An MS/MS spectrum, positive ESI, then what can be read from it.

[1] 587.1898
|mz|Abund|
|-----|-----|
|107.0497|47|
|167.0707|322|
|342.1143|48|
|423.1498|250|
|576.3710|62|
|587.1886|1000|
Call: Likely formula C31H32O10 ([M+Na]+, ion C31H32NaO10+). This ion alone may not settle the call. It comes off at 240 s.
Annotated peaks: 107.0497 C7H7O+ | 167.0707 C9H11O3+ | 587.1886 C31H32NaO10+ (precursor)

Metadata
Source: Zea mays with Bacillus subtilis
MS platform: Q-Exactive
Preparation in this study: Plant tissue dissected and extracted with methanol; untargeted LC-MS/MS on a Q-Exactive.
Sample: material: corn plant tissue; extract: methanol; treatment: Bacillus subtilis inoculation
Study: Corn-Bacillus Interaction V
Keywords: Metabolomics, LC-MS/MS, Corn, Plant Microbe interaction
